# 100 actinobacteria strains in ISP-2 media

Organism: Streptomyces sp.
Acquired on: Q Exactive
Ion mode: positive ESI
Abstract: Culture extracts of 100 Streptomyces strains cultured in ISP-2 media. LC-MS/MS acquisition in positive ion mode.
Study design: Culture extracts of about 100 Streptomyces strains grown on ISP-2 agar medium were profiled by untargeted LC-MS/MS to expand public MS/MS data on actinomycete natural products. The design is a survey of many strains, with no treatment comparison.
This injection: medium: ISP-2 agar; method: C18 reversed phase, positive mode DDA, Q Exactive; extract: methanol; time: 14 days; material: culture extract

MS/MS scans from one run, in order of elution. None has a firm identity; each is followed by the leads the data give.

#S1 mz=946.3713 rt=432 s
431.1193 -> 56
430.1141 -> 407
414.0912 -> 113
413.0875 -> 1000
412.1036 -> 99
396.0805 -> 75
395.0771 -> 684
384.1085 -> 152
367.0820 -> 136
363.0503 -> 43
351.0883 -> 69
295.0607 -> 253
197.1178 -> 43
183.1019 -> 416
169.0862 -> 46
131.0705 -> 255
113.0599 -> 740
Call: Best ion formula, uncertain: C46H60NO20+. Estimated probability 0.67.
Peak formulas, by exact mass: m/z 430.1141 C21H20NO9+; m/z 413.0875 C21H17O9+; m/z 412.1036 C21H18NO8+; m/z 395.0771 C21H15O8+; m/z 384.1085 C20H18NO7+; m/z 367.0820 C20H15O7+; m/z 363.0503 C20H11O7+; m/z 295.0607 C17H11O5+; m/z 197.1178 C11H17O3+; m/z 183.1019 C10H15O3+; m/z 169.0862 C9H13O3+; m/z 131.0705 C6H11O3+; m/z 113.0599 C6H9O2+

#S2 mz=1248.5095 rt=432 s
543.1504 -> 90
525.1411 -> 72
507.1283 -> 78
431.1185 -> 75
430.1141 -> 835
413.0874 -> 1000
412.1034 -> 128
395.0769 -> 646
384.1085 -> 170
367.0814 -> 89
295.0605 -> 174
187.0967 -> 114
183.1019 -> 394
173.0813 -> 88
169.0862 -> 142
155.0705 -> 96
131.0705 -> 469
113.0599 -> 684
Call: By mass alone: 155.0705 C8H11O3+, 131.0705 C6H11O3+, 113.0599 C6H9O2+.

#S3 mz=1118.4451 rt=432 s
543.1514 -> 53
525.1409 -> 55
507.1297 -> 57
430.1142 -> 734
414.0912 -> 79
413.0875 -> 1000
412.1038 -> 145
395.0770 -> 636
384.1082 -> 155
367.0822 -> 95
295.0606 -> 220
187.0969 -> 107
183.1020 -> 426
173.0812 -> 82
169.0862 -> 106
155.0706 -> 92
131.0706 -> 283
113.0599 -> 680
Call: By mass alone: 155.0706 C8H11O3+, 131.0706 C6H11O3+, 113.0599 C6H9O2+.

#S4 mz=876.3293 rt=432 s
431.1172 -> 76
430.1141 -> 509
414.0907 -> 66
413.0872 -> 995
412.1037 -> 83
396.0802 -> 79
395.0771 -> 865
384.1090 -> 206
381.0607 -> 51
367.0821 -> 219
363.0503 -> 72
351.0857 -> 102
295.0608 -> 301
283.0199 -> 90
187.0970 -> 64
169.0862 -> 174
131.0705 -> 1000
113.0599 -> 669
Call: Best ion formula, uncertain: C42H54NO19+. Estimated probability 0.51.
Peak formulas, by exact mass: m/z 430.1141 C21H20NO9+; m/z 413.0872 C21H17O9+; m/z 412.1037 C21H18NO8+; m/z 395.0771 C21H15O8+; m/z 384.1090 C20H18NO7+; m/z 381.0607 C20H13O8+; m/z 367.0821 C20H15O7+; m/z 363.0503 C20H11O7+; m/z 351.0857 C20H15O6+; m/z 295.0608 C17H11O5+; m/z 187.0970 C9H15O4+; m/z 169.0862 C9H13O3+; m/z 131.0705 C6H11O3+; m/z 113.0599 C6H9O2+

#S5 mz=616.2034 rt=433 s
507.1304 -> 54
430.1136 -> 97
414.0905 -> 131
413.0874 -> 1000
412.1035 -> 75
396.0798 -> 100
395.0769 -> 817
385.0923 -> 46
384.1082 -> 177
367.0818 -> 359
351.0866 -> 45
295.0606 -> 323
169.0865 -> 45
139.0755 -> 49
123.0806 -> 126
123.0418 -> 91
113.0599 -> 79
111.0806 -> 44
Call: By mass alone: 123.0806 C8H11O+, 113.0599 C6H9O2+.

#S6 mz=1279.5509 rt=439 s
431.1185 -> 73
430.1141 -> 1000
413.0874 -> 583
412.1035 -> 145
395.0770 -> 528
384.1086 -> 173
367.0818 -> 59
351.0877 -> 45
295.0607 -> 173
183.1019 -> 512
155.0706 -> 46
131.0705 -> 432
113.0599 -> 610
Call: By mass alone: 131.0705 C6H11O3+, 113.0599 C6H9O2+.

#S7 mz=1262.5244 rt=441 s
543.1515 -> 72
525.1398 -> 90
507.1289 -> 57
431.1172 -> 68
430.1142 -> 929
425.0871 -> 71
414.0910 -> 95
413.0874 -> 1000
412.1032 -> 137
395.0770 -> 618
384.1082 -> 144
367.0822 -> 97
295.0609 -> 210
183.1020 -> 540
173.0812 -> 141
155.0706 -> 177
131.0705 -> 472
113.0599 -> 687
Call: By mass alone: 155.0706 C8H11O3+, 131.0705 C6H11O3+, 113.0599 C6H9O2+.

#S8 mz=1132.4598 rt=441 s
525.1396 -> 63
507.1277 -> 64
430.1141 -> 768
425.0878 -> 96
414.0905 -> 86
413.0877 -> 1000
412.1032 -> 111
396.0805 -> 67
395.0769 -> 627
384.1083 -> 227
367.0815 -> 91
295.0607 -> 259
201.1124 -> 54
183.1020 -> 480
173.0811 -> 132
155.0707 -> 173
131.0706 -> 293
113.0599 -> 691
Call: By mass alone: 155.0707 C8H11O3+, 131.0706 C6H11O3+, 113.0599 C6H9O2+.
